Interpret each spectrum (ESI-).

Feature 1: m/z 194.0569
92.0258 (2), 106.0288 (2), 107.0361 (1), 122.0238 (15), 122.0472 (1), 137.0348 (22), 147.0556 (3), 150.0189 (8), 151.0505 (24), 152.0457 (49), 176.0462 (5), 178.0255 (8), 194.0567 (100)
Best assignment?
Neutral losses: H2O to 176.0462, C2H2O to 152.0457, HNCO to 151.0505. Fragments: 178.0255 C7H4N3O3-, 152.0457 C6H6N3O2-, 151.0505 C7H7N2O2-, 150.0189 C7H4NO3-, 137.0348 C6H5N2O2-, 122.0238 C6H4NO2-. Tentatively N'-(4-nitrophenyl)acetohydrazide, CC(=O)NNc1ccc([N+](=O)[O-])cc1 or a related isomer (C8H9N3O3, [M-H]-). Estimated probability 0.51. RT 5.7 min.
Candidates for C8H9N3O3 [M-H]-, with the chance of each: 0.33 N'-(4-nitrophenyl)acetohydrazide, CC(=O)NNc1ccc([N+](=O)[O-])cc1; 0.67 not listed

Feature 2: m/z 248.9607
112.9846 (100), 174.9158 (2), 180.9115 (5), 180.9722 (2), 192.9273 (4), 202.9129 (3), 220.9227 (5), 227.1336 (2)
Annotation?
Reads as inorganic or metal-containing ion. Estimated probability 0.80. RT 5.7 min.

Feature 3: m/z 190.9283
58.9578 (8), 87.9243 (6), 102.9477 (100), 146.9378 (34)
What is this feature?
Reads as inorganic or metal-containing ion. Estimated probability 0.80. RT 5.8 min.

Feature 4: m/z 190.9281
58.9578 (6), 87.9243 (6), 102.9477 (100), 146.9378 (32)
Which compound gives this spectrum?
Reads as inorganic or metal-containing ion. Estimated probability 0.80. RT 5.9 min.

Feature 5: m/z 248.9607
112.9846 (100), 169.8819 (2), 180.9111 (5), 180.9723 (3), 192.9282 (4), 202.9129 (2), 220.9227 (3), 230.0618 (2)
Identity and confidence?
Reads as inorganic or metal-containing ion. This scan alone may not settle the call. Estimated probability 0.78. RT 6.0 min.

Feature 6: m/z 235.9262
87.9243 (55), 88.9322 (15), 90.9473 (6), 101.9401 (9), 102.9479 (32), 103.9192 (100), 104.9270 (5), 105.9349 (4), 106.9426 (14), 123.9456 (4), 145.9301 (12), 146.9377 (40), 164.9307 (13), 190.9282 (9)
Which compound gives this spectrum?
Reads as inorganic or metal-containing ion. Estimated probability 0.80. RT 6.1 min.

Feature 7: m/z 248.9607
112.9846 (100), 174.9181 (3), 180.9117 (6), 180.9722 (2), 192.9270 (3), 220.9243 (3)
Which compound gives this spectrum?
Reads as inorganic or metal-containing ion. This scan alone may not settle the call. Estimated probability 0.78. RT 6.2 min.

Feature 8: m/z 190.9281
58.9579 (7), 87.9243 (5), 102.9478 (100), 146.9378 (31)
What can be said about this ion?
Reads as inorganic or metal-containing ion. Estimated probability 0.80. RT 6.3 min.

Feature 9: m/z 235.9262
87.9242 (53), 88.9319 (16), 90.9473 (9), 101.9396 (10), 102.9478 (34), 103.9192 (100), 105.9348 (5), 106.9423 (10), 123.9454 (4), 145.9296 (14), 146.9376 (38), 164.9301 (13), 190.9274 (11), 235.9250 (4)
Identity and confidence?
Reads as inorganic or metal-containing ion. Estimated probability 0.80. RT 6.5 min.

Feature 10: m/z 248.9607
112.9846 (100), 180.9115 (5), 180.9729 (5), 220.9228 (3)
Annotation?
Reads as salt cluster ion (C4H4O8Na3-). This scan alone may not settle the call. Estimated probability 0.95. RT 6.5 min.

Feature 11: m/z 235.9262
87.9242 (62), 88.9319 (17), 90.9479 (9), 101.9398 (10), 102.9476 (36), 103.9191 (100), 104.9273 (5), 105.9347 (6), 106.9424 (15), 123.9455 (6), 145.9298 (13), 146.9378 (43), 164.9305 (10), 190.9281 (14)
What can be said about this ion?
Reads as inorganic or metal-containing ion. Estimated probability 0.80. RT 6.6 min.

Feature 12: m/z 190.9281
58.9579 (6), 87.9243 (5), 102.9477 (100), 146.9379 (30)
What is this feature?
Reads as inorganic or metal-containing ion. Estimated probability 0.80. RT 6.6 min.

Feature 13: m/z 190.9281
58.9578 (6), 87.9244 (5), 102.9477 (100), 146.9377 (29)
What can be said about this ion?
Reads as inorganic or metal-containing ion. Estimated probability 0.80. RT 6.8 min.

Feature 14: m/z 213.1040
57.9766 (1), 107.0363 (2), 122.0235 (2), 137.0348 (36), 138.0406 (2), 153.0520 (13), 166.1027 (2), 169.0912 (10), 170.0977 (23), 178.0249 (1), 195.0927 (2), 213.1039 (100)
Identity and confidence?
Neutral losses: HNCO to 170.0977. No formula scored well. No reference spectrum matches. RT 7.0 min.

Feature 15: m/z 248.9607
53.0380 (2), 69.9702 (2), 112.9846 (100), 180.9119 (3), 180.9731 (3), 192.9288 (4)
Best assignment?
Reads as salt cluster ion (C4H4O8Na3-). This scan alone may not settle the call. Estimated probability 0.95. RT 7.2 min.

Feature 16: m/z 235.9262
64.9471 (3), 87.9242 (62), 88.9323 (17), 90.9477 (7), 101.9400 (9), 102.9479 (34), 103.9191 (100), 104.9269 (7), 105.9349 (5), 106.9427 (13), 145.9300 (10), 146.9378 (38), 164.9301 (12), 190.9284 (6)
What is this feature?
Reads as inorganic or metal-containing ion. Estimated probability 0.80. RT 7.3 min.

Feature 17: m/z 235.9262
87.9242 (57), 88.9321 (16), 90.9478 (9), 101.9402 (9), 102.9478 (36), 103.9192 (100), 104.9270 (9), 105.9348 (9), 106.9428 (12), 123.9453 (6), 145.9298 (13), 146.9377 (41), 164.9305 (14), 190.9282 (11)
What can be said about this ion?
Reads as inorganic or metal-containing ion. Estimated probability 0.80. RT 7.5 min.

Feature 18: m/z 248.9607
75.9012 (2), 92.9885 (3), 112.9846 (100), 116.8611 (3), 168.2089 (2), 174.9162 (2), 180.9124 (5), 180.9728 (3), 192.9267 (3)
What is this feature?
Reads as salt cluster ion (C4H4O8Na3-). This scan alone may not settle the call. Estimated probability 0.95. RT 7.6 min.

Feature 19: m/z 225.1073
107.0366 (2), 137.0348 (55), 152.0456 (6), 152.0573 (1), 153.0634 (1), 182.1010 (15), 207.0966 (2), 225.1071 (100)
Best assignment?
Neutral losses: HNCO to 182.1010. No formula scored well. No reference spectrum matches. RT 8.0 min.

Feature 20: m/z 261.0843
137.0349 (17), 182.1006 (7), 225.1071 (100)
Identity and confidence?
Neutral losses: HCl to 225.1071. Formula candidates: C16H15ClF-, score 0.12. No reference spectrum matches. RT 8.0 min.

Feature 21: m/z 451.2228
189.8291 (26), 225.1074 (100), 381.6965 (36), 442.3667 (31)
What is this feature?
Tentative composition C26H31N2O5-. Much of the strong signal is not assigned to this ion. RT 8.2 min.

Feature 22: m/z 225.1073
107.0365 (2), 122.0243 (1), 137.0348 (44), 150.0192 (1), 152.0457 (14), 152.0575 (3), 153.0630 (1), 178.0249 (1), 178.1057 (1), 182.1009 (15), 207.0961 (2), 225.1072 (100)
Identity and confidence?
Neutral losses: HNCO to 182.1009. No formula scored well. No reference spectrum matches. RT 8.4 min.

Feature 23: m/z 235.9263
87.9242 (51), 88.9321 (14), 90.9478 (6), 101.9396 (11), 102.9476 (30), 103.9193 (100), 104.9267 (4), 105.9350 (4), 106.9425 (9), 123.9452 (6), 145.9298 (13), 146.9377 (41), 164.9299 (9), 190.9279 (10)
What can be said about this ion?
Reads as inorganic or metal-containing ion. Estimated probability 0.80. RT 8.5 min.

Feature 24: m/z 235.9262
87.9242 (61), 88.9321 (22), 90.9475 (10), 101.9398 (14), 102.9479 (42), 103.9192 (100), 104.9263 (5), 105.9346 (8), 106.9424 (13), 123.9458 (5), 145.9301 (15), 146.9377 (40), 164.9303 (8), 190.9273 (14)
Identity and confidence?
Reads as inorganic or metal-containing ion. Estimated probability 0.80. RT 8.7 min.

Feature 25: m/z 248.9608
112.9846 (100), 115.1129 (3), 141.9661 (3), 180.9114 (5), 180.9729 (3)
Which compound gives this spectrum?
Reads as salt cluster ion (C4H4O8Na3-). This scan alone may not settle the call. Estimated probability 0.95. RT 9.0 min.

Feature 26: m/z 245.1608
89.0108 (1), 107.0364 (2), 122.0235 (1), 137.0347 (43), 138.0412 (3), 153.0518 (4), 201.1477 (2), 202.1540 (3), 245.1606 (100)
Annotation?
No formula scored well. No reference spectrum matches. RT 9.1 min.

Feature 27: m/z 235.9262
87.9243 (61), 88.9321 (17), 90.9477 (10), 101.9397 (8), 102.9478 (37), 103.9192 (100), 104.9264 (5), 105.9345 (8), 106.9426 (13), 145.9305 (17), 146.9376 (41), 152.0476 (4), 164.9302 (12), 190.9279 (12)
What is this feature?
Reads as inorganic or metal-containing ion. Estimated probability 0.80. RT 9.4 min.

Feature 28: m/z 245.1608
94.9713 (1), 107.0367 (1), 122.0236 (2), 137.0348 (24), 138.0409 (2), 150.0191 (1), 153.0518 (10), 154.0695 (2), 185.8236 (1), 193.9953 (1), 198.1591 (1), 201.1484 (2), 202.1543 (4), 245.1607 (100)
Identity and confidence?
Neutral losses: HNCO to 202.1543. No formula scored well. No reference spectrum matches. RT 9.5 min.

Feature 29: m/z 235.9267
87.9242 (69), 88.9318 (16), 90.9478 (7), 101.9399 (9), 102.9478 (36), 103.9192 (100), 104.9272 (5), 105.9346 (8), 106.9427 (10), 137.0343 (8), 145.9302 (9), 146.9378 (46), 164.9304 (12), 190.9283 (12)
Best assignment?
Reads as inorganic or metal-containing ion. Estimated probability 0.80. RT 9.5 min.

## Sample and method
Sample origin: Homo sapiens
Instrument: Thermo Q Exactive HF hybrid Orbitrap
Study design: Targeted LC-MS/MS of short chain fatty acids in stool from children at high risk of peanut allergy. Stool was sampled in infancy and again in mid-childhood, and children were grouped by whether they developed peanut allergy by mid-childhood.
Material: stool
Method: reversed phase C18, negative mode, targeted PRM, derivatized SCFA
Clinical group: no peanut allergy
Time: mid-childhood
Run details: treatment: control_mid-childhood
Data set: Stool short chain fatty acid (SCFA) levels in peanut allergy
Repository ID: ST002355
